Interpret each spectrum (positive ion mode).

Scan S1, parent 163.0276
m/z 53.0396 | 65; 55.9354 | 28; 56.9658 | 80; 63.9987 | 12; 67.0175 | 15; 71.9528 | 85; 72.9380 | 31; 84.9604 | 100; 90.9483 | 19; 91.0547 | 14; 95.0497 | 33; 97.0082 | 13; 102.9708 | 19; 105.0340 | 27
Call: Probably not a sample metabolite as such: calcium adduct ion, CaC5H10NONa+. Estimated probability 0.61. It comes off at 2.6 min.

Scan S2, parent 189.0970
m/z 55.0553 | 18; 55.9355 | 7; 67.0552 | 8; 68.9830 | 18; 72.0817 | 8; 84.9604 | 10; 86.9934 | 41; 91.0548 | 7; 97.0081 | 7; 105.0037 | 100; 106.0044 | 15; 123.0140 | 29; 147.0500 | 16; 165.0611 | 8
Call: Losses from the precursor: C3H6 to 147.0500. It comes off at 2.6 min.

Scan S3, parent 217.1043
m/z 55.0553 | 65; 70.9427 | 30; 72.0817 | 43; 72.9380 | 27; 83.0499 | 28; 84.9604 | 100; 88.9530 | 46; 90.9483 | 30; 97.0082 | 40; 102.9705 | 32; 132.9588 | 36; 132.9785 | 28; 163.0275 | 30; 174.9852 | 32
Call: No annotation. It comes off at 2.6 min.

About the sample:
Sample origin: Desmonostoc muscorum
Instrument: Q Exactive Focus
Preparation in this study: SPE fractionation with n-hexane, ethyl acetate and methanol; analysed on a Q Exactive Focus.
Method: Q Exactive Focus
Material: cyanobacterial biomass extract
Strain: LEGE 12446
Study: Desmonostoc muscorum LEGE 12446
Repository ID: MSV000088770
